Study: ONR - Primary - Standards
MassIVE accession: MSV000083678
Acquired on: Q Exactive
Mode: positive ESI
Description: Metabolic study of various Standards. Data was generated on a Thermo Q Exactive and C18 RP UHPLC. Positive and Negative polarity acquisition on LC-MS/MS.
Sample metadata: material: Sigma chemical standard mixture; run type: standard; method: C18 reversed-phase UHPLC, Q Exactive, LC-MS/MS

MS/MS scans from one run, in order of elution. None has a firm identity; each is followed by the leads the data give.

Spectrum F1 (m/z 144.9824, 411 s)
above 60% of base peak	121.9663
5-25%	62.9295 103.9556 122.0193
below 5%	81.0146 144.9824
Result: Likely inorganic or metal-containing ion.

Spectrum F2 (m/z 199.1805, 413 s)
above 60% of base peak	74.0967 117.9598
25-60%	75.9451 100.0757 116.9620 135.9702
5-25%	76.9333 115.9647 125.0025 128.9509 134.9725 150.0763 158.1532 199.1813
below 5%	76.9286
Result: Likely formula C11H22N2O ([M+H]+, ion C11H23N2O+). Much of the strong signal is not assigned to this ion.

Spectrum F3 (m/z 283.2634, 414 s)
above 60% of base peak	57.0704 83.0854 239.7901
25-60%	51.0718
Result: Likely formula C18H34O2 ([M+H]+, ion C18H35O2+).
Peaks:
  57.0704 C4H9+
  83.0854 C6H11+
Candidates, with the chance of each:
  0.08 7-(4-butylcyclohexyl)-4-methylheptanoic acid, CCCCC1CCC(CCCC(C)CCC(=O)O)CC1 as [M+H]+
  0.05 2-hydroxyoctadecanoate, CCCCCCCCCCCCCCCCC(O)C(=O)O as [M+H-H2O]+
  0.05 hexyl 6-cyclohexylhexanoate, CCCCCCOC(=O)CCCCCC1CCCCC1 as [M+H]+
  0.82 none of these

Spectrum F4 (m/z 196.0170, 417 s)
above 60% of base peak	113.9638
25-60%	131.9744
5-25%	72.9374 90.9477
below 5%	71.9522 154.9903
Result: Likely inorganic or metal-containing ion.

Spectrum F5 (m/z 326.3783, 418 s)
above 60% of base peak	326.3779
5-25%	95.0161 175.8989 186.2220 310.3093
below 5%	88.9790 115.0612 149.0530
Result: Tentative composition C22H48N+.

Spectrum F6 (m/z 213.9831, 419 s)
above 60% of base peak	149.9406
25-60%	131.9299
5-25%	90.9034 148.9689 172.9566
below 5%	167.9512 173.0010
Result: Likely inorganic or metal-containing ion.

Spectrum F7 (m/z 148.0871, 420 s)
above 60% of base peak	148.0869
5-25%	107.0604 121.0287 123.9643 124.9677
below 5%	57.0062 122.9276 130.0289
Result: Tentative composition C8H10N3+.

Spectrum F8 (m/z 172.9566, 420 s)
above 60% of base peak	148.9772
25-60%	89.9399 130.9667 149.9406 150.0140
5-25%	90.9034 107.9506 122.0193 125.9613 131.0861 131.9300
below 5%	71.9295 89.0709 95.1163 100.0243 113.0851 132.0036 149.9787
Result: Likely inorganic or metal-containing ion.

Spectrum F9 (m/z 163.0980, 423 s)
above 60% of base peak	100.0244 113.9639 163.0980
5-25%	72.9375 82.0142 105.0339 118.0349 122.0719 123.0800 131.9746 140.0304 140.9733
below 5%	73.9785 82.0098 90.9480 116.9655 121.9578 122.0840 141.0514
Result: Tentative composition C8H11N4+. The call may need more than this one scan. Much of the strong signal is not assigned to this ion.

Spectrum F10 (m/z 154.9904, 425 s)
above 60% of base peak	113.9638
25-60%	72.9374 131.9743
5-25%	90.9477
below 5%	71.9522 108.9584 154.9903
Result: Likely inorganic or metal-containing ion.

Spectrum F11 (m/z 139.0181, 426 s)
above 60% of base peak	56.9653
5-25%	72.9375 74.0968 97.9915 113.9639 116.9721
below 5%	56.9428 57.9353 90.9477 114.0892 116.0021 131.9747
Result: Likely inorganic or metal-containing ion.

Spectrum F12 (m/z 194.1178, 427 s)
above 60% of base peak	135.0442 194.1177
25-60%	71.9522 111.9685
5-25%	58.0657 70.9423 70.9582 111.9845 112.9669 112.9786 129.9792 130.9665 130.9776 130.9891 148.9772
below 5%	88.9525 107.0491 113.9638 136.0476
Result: Likely formula C11H16NO2 ([M]+, ion C11H16NO2+).

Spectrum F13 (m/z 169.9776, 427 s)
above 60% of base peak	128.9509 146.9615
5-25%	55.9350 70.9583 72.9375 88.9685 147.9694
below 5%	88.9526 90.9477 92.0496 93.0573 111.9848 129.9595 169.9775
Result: Likely inorganic or metal-containing ion.

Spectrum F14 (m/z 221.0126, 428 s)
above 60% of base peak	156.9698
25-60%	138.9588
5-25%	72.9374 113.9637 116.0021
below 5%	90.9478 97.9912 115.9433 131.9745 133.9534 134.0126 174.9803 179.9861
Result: Likely inorganic or metal-containing ion.

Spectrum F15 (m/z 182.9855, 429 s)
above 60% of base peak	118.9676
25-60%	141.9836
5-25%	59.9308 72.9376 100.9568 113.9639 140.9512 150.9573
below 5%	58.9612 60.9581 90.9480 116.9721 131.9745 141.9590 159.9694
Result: Likely inorganic or metal-containing ion.

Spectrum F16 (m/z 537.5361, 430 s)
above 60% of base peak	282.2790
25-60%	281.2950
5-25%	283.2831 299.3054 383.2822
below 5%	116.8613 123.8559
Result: Tentatively N-[2-(hexadecanoylamino)ethyl]hexadecanamide, CCCCCCCCCCCCCCCC(=O)NCCNC(=O)CCCCCCCCCCCCCCC or a related isomer (C34H68N2O2, [M+H]+).
Peaks:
  281.2950 C18H37N2+
  282.2790 C18H36NO+
  299.3054 C18H39N2O+
Candidates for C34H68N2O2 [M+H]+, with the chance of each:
  0.68 N-[2-(hexadecanoylamino)ethyl]hexadecanamide, CCCCCCCCCCCCCCCC(=O)NCCNC(=O)CCCCCCCCCCCCCCC
  0.32 none of these

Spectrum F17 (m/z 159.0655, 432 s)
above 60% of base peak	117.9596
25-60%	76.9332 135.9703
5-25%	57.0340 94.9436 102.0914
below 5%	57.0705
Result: Likely inorganic or metal-containing ion.

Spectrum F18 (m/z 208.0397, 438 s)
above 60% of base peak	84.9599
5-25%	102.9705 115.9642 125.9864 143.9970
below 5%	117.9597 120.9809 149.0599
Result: Probably not a sample metabolite as such: calcium adduct ion, CaC7H10N3O2+.

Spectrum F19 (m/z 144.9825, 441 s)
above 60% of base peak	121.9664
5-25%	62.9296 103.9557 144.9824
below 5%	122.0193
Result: Likely inorganic or metal-containing ion.
